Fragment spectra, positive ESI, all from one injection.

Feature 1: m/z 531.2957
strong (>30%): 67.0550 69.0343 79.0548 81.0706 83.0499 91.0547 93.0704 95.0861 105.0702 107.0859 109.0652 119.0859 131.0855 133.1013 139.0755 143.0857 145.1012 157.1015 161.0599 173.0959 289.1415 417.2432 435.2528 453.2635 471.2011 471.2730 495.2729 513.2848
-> Composition C30H43O8+; not identified further. Estimated probability 1.00. Energy setting: 27.5.
Peak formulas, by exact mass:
- 67.0550 C5H7+
- 69.0343 C4H5O+
- 79.0548 C6H7+
- 81.0706 C6H9+
- 83.0499 C5H7O+
- 91.0547 C7H7+
- 93.0704 C7H9+
- 95.0861 C7H11+
- 105.0702 C8H9+
- 107.0859 C8H11+
- 109.0652 C7H9O+
- 119.0859 C9H11+
- 131.0855 C10H11+
- 133.1013 C10H13+
- 139.0755 C8H11O2+
- 143.0857 C11H11+
- 145.1012 C11H13+
- 157.1015 C12H13+
- 161.0599 C10H9O2+
- 173.0959 C12H13O+
- 417.2432 C28H33O3+
- 435.2528 C28H35O4+ (C2H8O4 lost)
- 453.2635 C28H37O5+ (C2H6O3 lost)
- 513.2848 C30H41O7+ (H2O lost)

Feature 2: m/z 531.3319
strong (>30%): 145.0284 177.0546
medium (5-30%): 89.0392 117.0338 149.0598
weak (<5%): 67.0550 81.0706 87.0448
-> Best ion formula, uncertain: C31H47O7+. Estimated probability 0.81. Energy setting: 27.5.
Peak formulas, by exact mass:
- 87.0448 C4H7O2+
- 89.0392 C7H5+
- 117.0338 C8H5O+
- 145.0284 C9H5O2+
- 149.0598 C9H9O2+
- 177.0546 C10H9O3+
Possible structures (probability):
- CCCCCC=CCC=CCCCCCCCC(=O)OCC(O)COC(=O)C=Cc1ccc(O)c(OC)c1 as [M+H]+ (0.13)
- COc1cc(C=CC(=O)OCCCCCCCCC=CCCCCCCCC(=O)OC(CO)CO)ccc1O as [M+H-H2O]+ (0.04)
- not listed (0.83)

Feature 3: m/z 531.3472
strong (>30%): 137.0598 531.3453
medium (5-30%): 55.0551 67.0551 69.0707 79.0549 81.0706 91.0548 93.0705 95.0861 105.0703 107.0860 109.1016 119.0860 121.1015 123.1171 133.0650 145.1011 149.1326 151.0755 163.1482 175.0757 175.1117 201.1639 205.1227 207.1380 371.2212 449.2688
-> Best ion formula, uncertain: C35H47O4+. Estimated probability 0.58. Energy setting: 27.5.
Peak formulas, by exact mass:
- 55.0551 C4H7+
- 67.0551 C5H7+
- 69.0707 C5H9+
- 79.0549 C6H7+
- 81.0706 C6H9+
- 91.0548 C7H7+
- 93.0705 C7H9+
- 95.0861 C7H11+
- 105.0703 C8H9+
- 107.0860 C8H11+
- 109.1016 C8H13+
- 119.0860 C9H11+
- 121.1015 C9H13+
- 123.1171 C9H15+
- 133.0650 C9H9O+
- 137.0598 C8H9O2+
- 145.1011 C11H13+
- 149.1326 C11H17+
- 151.0755 C9H11O2+
- 163.1482 C12H19+
- 175.0757 C11H11O2+
- 175.1117 C12H15O+
- 201.1639 C15H21+
- 205.1227 C13H17O2+
- 207.1380 C13H19O2+
- 371.2212 C23H31O4+
- 449.2688 C29H37O4+ (C6H10 lost)
- 531.3453 precursor

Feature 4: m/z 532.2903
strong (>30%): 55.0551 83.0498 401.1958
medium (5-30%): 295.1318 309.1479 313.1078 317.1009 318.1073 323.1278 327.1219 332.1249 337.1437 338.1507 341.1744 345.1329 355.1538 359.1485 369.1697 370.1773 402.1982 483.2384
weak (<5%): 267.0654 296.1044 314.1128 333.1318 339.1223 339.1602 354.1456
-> Best ion formula, uncertain: C29H42NO8+. Estimated probability 0.60. Energy setting: 27.5.
Peak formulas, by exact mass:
- 55.0551 C4H7+
- 83.0498 C5H7O+
- 313.1078 C18H17O5+
- 332.1249 C18H20O6+•
- 339.1602 C21H23O4+
- 341.1744 C21H25O4+
- 345.1329 C19H21O6+
- 355.1538 C21H23O5+
- 359.1485 C20H23O6+
- 369.1697 C22H25O5+
- 370.1773 C22H26O5+•
- 401.1958 C23H29O6+
- 483.2384 C28H35O7+ (CH7NO lost)

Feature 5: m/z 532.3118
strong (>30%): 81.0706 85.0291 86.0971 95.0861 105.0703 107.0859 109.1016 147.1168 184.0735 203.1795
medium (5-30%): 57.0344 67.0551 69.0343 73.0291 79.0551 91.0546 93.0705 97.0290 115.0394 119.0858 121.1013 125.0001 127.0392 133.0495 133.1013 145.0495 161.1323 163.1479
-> Fragments with one fitting formula: 161.1323 C12H17+, 147.1168 C11H15+, 145.0495 C6H9O4+, 133.1013 C10H13+, 133.0495 C5H9O4+, 127.0392 C6H7O3+, 121.1013 C9H13+, 119.0858 C9H11+, 115.0394 C5H7O3+, 109.1016 C8H13+, 107.0859 C8H11+, 105.0703 C8H9+, 97.0290 C5H5O2+, 95.0861 C7H11+, 93.0705 C7H9+, 91.0546 C7H7+, 86.0971 C5H12N+, 85.0291 C4H5O2+. No formula scored well. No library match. Energy setting: 27.5.

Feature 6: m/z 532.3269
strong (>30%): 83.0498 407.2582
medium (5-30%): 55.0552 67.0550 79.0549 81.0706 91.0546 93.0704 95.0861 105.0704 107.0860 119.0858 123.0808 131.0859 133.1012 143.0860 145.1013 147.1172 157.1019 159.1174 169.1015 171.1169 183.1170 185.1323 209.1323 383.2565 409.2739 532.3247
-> Likely formula C30H42O7 ([M+NH4]+, ion C30H46NO7+). Estimated probability 0.90. Energy setting: 27.5.
Peak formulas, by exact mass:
- 55.0552 C4H7+
- 67.0550 C5H7+
- 79.0549 C6H7+
- 81.0706 C6H9+
- 83.0498 C5H7O+
- 91.0546 C7H7+
- 93.0704 C7H9+
- 95.0861 C7H11+
- 105.0704 C8H9+
- 107.0860 C8H11+
- 119.0858 C9H11+
- 123.0808 C8H11O+
- 131.0859 C10H11+
- 133.1012 C10H13+
- 143.0860 C11H11+
- 145.1013 C11H13+
- 147.1172 C11H15+
- 157.1019 C12H13+
- 159.1174 C12H15+
- 169.1015 C13H13+
- 171.1169 C13H15+
- 183.1170 C14H15+
- 185.1323 C14H17+
- 209.1323 C16H17+
- 407.2582 C27H35O3+
- 409.2739 C27H37O3+
- 532.3247 precursor

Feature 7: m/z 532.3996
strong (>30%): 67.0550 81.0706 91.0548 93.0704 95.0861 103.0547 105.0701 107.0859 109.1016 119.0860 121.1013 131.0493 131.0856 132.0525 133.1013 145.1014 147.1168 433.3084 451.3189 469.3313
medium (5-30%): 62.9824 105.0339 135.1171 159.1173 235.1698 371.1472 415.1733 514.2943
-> Likely formula C32H50O5 ([M+NH4]+, ion C32H54NO5+). Estimated probability 0.84. Energy setting: 27.5.
Peak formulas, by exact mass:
- 67.0550 C5H7+
- 81.0706 C6H9+
- 91.0548 C7H7+
- 93.0704 C7H9+
- 95.0861 C7H11+
- 103.0547 C8H7+
- 105.0339 C7H5O+
- 105.0701 C8H9+
- 107.0859 C8H11+
- 109.1016 C8H13+
- 119.0860 C9H11+
- 121.1013 C9H13+
- 131.0493 C9H7O+
- 131.0856 C10H11+
- 133.1013 C10H13+
- 135.1171 C10H15+
- 145.1014 C11H13+
- 147.1168 C11H15+
- 159.1173 C12H15+
- 235.1698 C15H23O2+
- 469.3313 C30H45O4+ (C2H9NO lost)

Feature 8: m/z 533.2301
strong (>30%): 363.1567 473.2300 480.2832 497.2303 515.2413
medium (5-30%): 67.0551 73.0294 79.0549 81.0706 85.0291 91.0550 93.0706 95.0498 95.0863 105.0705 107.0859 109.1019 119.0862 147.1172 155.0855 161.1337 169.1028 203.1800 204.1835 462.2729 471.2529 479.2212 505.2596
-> Fragments with one fitting formula: 155.0855 C12H11+, 147.1172 C11H15+, 119.0862 C9H11+, 107.0859 C8H11+, 105.0705 C8H9+, 95.0498 C6H7O+. No formula scored well. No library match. Energy setting: 27.5.

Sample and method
Organism listed for the study: Schisandra chinensis
MS platform: Q Exactive
Data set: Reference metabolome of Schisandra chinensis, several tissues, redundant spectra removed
